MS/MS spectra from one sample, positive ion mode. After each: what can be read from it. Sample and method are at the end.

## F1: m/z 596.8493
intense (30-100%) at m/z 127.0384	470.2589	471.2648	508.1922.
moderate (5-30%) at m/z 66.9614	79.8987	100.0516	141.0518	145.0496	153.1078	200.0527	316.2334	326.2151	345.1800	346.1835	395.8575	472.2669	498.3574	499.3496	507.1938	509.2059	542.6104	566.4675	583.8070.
Small ions: 145.0496 C7H5N4+, 127.0384 C6H7O3+. No formula scored well. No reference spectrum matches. Eluted at 326 s.

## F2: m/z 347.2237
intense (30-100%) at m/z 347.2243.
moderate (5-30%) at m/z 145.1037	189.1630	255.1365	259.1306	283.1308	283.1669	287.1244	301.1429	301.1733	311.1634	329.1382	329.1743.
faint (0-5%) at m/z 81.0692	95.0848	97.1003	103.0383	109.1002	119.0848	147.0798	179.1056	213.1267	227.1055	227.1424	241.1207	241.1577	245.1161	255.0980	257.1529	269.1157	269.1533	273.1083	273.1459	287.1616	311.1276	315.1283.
Small ions: 119.0848 C9H11+, 109.1002 C8H13+, 103.0383 C4H7O3+, 97.1003 C7H13+, 95.0848 C7H11+, 81.0692 C6H9+. No formula scored well. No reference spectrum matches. Eluted at 326 s.

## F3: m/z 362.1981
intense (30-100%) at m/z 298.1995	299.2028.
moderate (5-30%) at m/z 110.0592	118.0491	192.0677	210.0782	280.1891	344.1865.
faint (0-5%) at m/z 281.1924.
Best ion formula, uncertain: C17H32NO5S+. A better scan would help confirm this. Estimated probability 0.79. Eluted at 327 s.
Peak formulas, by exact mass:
  344.1865 C17H30NO4S+
  298.1995 C16H28NO4+
  280.1891 C16H26NO3+
  210.0782 C7H16NO4S+
  192.0677 C7H14NO3S+
  118.0491 C4H8NO3+
  110.0592 C6H8NO+

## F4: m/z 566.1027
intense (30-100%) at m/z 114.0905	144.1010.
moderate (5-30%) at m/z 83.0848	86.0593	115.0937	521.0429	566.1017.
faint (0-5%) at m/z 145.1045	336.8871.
Small ions: 144.1010 C7H14NO2+, 114.0905 C6H12NO+, 86.0593 C4H8NO+, 83.0848 C6H11+. No formula scored well. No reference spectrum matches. Eluted at 327 s.

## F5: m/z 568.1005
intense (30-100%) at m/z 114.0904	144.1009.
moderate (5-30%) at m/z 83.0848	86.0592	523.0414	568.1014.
Small ions: 144.1009 C7H14NO2+, 114.0904 C6H12NO+, 86.0592 C4H8NO+, 83.0848 C6H11+. Ranked ion formulas (unconfirmed): C15H27N3O18P+ (85% of fragment height). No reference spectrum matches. Eluted at 327 s.

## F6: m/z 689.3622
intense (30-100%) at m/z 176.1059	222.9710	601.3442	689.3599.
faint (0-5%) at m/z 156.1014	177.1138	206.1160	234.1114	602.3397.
Ranked ion formulas (unconfirmed): C36H53N2O11+ (69% of fragment height). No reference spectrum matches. Eluted at 330 s.

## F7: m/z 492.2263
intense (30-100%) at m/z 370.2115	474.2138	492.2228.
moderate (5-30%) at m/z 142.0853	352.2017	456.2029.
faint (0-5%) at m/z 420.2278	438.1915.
Neutral losses: H2O to 474.2138, 2 H2O to 456.2029. Small ions: 142.0853 C7H12NO2+. No formula scored well. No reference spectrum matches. Eluted at 334 s.

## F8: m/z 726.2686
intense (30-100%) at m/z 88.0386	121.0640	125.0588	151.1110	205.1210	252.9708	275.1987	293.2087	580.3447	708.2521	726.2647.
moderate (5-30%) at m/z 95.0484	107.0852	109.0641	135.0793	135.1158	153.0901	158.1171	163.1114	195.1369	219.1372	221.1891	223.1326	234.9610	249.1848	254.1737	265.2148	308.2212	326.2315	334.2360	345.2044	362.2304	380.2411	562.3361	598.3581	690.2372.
Small ions: 153.0901 C9H13O2+, 151.1110 C10H15O+, 135.1158 C10H15+, 135.0793 C9H11O+, 125.0588 C7H9O2+, 121.0640 C8H9O+, 109.0641 C7H9O+, 107.0852 C8H11+, 95.0484 C6H7O+, 88.0386 C3H6NO2+. No formula scored well. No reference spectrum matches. Eluted at 334 s.

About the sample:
Source given for the study: environmental samples
MS platform: LTQ Orbitrap Elite
Material: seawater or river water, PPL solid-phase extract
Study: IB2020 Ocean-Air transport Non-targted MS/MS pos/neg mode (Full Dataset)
